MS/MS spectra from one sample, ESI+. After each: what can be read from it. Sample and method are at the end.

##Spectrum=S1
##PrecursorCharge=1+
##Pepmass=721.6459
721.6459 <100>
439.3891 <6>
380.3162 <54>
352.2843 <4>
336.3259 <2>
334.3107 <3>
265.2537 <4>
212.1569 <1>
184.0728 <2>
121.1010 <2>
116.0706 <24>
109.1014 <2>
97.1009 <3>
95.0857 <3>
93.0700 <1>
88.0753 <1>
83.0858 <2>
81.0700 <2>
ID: Low-mass fragments fit 116.0706 C5H10NO2+, 97.1009 C7H13+, 95.0857 C7H11+. Formula candidates: C44H85N2O5+, score 0.31. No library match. Observed at 8.5 min.

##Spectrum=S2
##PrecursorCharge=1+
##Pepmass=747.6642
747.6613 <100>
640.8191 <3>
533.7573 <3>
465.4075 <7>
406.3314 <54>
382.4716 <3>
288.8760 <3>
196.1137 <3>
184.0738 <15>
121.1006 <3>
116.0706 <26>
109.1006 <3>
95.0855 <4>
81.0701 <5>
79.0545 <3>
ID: Low-mass fragments fit 121.1006 C9H13+, 116.0706 C5H10NO2+, 109.1006 C8H13+, 95.0855 C7H11+, 81.0701 C6H9+, 79.0545 C6H7+. Formula: undetermined. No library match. Observed at 8.6 min.

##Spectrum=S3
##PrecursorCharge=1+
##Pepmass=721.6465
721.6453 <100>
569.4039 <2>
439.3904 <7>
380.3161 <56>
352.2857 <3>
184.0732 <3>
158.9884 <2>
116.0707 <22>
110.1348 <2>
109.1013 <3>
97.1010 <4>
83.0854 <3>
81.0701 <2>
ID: Low-mass fragments fit 116.0707 C5H10NO2+, 109.1013 C8H13+, 97.1010 C7H13+, 83.0854 C6H11+. Formula candidates: C44H85N2O5+, score 0.27. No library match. Observed at 8.6 min.

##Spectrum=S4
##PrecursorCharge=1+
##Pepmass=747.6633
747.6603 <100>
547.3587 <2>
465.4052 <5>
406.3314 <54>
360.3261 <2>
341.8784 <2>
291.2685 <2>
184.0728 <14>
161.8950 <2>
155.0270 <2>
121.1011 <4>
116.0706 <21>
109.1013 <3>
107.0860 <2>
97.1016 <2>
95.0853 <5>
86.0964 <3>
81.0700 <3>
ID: Low-mass fragments fit 121.1011 C9H13+, 116.0706 C5H10NO2+, 109.1013 C8H13+, 95.0853 C7H11+, 81.0700 C6H9+. Formula: undetermined. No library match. Observed at 8.7 min.

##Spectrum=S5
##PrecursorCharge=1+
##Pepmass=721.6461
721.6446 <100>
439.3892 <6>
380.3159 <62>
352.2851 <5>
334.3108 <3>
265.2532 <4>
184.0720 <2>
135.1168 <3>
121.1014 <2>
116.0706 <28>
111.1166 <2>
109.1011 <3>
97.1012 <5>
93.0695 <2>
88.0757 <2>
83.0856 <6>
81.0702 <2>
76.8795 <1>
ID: Low-mass fragments fit 135.1168 C10H15+, 116.0706 C5H10NO2+, 97.1012 C7H13+, 83.0856 C6H11+. Formula candidates: C44H85N2O5+, score 0.28. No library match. Observed at 8.7 min.

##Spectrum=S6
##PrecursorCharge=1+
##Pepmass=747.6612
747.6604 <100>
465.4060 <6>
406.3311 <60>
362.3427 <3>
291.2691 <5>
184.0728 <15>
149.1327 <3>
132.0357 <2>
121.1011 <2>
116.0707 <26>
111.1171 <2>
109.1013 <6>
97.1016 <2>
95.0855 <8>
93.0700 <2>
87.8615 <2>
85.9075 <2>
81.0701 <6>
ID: Low-mass fragments fit 116.0707 C5H10NO2+, 109.1013 C8H13+, 95.0855 C7H11+, 81.0701 C6H9+. Formula candidates: C46H87N2O5+, score 0.19. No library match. Observed at 8.8 min.

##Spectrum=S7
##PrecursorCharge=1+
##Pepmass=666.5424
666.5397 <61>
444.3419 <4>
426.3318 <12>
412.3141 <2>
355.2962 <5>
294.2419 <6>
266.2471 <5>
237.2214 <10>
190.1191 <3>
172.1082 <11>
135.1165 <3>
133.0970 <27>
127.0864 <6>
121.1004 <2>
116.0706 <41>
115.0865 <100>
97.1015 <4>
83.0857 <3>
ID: Fragments: 116.0706 C5H10NO2+, 115.0865 C5H11N2O+. Best ion formula, uncertain: C38H72N3O6+. Observed at 8.8 min.

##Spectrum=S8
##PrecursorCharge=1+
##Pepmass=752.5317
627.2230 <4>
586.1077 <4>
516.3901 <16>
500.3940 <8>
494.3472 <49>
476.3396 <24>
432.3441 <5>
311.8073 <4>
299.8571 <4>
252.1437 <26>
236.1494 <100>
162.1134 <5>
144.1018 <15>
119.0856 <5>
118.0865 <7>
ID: Low-mass fragments fit 162.1134 C7H16NO3+, 119.0856 C9H11+, 118.0865 C5H12NO2+. Formula candidates: C42H74NO10+, score 0.31. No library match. Observed at 8.8 min.

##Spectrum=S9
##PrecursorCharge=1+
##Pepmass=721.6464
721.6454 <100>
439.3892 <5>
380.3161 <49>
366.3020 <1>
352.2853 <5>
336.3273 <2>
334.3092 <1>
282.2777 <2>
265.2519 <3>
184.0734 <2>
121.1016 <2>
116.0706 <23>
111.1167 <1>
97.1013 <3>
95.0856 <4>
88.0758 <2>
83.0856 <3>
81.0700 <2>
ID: Low-mass fragments fit 116.0706 C5H10NO2+, 97.1013 C7H13+, 95.0856 C7H11+, 83.0856 C6H11+. Formula candidates: C44H85N2O5+, score 0.20. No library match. Observed at 8.8 min.

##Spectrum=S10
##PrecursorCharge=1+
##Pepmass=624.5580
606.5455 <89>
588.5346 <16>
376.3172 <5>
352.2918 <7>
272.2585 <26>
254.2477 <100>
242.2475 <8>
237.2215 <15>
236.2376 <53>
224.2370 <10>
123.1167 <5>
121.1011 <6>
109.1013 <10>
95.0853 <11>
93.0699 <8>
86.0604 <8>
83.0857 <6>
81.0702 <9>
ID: Losses from the precursor: H2O to 606.5455, 2 H2O to 588.5346. Assigned ions: 606.5455 C38H72NO4+, 588.5346 C38H70NO3+, 272.2585 C16H34NO2+, 254.2477 C16H32NO+, 237.2215 C16H29O+, 236.2376 C16H30N+. Probably Cer 38:2;O4, C38H73NO5, as [M+H]+. Observed at 8.8 min.

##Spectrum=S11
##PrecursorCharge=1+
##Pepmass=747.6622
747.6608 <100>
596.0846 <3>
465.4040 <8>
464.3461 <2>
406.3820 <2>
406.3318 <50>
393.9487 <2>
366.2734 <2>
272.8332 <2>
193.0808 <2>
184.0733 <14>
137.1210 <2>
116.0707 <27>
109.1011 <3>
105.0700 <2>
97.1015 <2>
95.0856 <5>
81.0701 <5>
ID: Low-mass fragments fit 116.0707 C5H10NO2+, 109.1011 C8H13+, 95.0856 C7H11+, 81.0701 C6H9+. Formula candidates: C46H87N2O5+, score 0.12. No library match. Observed at 8.8 min.

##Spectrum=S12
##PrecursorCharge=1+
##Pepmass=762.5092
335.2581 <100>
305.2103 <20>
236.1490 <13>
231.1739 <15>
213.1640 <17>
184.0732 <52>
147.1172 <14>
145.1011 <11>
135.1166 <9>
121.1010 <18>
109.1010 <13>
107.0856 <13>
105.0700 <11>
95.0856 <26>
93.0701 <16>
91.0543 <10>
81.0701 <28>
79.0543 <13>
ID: Best ion formula, uncertain: C43H73NO8P+. Likely class: Glycerophospholipids. This scan alone may not settle the call. Observed at 8.9 min.

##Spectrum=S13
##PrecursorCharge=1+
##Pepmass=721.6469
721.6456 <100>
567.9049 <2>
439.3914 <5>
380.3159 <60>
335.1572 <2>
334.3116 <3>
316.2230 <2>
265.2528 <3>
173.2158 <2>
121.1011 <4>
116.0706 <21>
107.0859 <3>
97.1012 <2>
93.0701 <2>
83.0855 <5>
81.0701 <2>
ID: Low-mass fragments fit 121.1011 C9H13+, 116.0706 C5H10NO2+, 83.0855 C6H11+. Formula candidates: C44H85N2O5+, score 0.21. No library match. Observed at 8.9 min.

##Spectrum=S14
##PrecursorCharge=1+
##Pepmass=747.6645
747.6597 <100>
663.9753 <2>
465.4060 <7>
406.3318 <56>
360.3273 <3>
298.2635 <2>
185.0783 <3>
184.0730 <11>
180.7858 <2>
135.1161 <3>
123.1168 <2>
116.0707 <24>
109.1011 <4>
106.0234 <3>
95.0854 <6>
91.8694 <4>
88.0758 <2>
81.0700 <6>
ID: Low-mass fragments fit 135.1161 C10H15+, 116.0707 C5H10NO2+, 109.1011 C8H13+, 95.0854 C7H11+, 81.0700 C6H9+. Formula: undetermined. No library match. Observed at 8.9 min.

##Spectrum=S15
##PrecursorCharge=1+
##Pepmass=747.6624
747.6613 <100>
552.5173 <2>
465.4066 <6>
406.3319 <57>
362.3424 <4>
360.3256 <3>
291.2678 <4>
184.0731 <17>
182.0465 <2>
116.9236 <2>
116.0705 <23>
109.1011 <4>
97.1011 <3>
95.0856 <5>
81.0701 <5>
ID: Low-mass fragments fit 116.0705 C5H10NO2+, 109.1011 C8H13+, 97.1011 C7H13+, 95.0856 C7H11+, 81.0701 C6H9+. Formula candidates: C46H87N2O5+, score 0.12. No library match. Observed at 9.0 min.

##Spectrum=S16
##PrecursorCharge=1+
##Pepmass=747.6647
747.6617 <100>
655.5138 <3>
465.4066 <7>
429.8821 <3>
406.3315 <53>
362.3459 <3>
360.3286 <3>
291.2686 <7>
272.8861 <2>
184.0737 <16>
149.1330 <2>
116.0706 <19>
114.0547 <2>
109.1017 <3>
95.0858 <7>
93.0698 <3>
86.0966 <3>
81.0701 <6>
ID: Low-mass fragments fit 116.0706 C5H10NO2+, 109.1017 C8H13+, 95.0858 C7H11+, 93.0698 C7H9+, 81.0701 C6H9+. Formula: undetermined. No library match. Observed at 9.0 min.

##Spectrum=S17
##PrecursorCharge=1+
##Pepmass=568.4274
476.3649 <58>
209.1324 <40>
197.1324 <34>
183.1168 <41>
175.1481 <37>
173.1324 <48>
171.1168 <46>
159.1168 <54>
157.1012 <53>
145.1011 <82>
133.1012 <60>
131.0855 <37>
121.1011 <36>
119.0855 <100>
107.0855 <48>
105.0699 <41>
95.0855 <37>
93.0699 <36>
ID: Low-mass fragments fit 173.1324 C13H17+, 171.1168 C13H15+, 159.1168 C12H15+, 157.1012 C12H13+, 145.1011 C11H13+, 133.1012 C10H13+, 119.0855 C9H11+, 107.0855 C8H11+. Formula candidates: C36H59NO2P+, score 0.09. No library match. Observed at 9.0 min.

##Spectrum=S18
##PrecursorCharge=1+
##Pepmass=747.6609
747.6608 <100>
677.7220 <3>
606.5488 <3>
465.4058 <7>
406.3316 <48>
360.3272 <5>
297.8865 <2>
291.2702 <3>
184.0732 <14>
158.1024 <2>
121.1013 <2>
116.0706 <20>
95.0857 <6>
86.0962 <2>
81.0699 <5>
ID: Low-mass fragments fit 116.0706 C5H10NO2+, 95.0857 C7H11+, 81.0699 C6H9+. Formula candidates: C46H87N2O5+, score 0.24. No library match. Observed at 9.0 min.

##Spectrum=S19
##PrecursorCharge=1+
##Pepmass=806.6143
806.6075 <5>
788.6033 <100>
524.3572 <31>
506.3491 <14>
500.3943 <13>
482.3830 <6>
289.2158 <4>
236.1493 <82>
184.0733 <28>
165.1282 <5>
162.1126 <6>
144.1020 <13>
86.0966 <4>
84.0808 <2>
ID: Losses from the precursor: H2O to 788.6033. Low-mass fragments fit 165.1282 C11H17O+. Formula: undetermined. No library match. Observed at 9.1 min.

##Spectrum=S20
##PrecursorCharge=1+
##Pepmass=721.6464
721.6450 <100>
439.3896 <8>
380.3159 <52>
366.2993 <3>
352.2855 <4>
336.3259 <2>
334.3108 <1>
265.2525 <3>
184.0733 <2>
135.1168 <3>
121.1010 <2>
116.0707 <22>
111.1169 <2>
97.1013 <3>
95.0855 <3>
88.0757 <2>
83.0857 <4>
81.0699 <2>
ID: Low-mass fragments fit 135.1168 C10H15+, 116.0707 C5H10NO2+, 97.1013 C7H13+, 95.0855 C7H11+, 83.0857 C6H11+. Formula candidates: C44H85N2O5+, score 0.17. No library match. Observed at 9.1 min.

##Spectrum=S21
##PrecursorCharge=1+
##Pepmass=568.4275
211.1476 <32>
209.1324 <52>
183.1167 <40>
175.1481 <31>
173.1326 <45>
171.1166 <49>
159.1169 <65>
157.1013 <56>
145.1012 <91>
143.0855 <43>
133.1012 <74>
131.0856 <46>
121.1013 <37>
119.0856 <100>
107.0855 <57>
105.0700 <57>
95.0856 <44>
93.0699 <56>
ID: Low-mass fragments fit 159.1169 C12H15+, 157.1013 C12H13+, 145.1012 C11H13+, 133.1012 C10H13+, 119.0856 C9H11+, 107.0855 C8H11+, 105.0700 C8H9+, 93.0699 C7H9+. Formula candidates: C36H59NO2P+, score 0.09. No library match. Observed at 9.1 min.

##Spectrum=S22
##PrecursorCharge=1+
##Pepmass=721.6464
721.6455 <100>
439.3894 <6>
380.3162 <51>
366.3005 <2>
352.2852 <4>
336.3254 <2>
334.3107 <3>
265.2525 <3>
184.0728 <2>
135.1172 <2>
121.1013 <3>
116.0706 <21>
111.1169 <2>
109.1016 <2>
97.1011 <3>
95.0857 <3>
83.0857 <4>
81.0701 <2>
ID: Low-mass fragments fit 121.1013 C9H13+, 116.0706 C5H10NO2+, 97.1011 C7H13+, 95.0857 C7H11+, 83.0857 C6H11+. Formula candidates: C44H85N2O5+, score 0.19. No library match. Observed at 9.2 min.

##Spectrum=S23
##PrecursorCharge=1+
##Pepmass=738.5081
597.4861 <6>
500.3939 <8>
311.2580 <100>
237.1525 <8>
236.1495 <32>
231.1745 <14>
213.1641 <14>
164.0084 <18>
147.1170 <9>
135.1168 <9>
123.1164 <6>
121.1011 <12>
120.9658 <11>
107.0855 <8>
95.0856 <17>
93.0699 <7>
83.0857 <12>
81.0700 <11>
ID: Low-mass fragments fit 147.1170 C11H15+, 135.1168 C10H15+, 121.1011 C9H13+, 107.0855 C8H11+, 95.0856 C7H11+, 93.0699 C7H9+, 83.0857 C6H11+, 81.0700 C6H9+. Formula: undetermined. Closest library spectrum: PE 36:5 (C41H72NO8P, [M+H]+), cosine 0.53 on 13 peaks; too weak to name it. Observed at 9.2 min.

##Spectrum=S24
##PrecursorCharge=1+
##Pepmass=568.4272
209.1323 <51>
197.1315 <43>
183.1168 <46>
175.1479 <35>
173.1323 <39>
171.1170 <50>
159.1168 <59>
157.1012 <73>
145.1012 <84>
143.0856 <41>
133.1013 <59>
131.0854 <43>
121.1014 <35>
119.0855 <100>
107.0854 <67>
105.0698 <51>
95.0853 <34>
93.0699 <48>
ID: Low-mass fragments fit 171.1170 C13H15+, 159.1168 C12H15+, 157.1012 C12H13+, 145.1012 C11H13+, 133.1013 C10H13+, 119.0855 C9H11+, 107.0854 C8H11+, 105.0698 C8H9+. Formula candidates: C36H59NO2P+, score 0.09. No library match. Observed at 9.2 min.

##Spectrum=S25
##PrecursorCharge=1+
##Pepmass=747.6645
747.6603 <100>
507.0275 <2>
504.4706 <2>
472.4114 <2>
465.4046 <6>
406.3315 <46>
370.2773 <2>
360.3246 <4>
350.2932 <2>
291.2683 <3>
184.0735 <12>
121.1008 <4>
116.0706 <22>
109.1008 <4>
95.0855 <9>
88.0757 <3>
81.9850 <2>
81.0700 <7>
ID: Low-mass fragments fit 121.1008 C9H13+, 116.0706 C5H10NO2+, 109.1008 C8H13+, 95.0855 C7H11+, 88.0757 C4H10NO+, 81.0700 C6H9+. Formula: undetermined. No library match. Observed at 9.2 min.

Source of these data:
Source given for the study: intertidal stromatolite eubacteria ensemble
Acquired on: Q Exactive
Preparation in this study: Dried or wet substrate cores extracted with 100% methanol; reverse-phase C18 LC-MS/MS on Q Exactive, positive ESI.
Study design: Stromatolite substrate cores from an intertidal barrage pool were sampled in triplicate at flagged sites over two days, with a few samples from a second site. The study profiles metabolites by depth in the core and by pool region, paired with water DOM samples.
Core depth: middle
Method: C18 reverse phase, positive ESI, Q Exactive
Setting: Lower of pool
Time: day 1
Material: stromatolite substrate core
Extract: methanol (100%)
Data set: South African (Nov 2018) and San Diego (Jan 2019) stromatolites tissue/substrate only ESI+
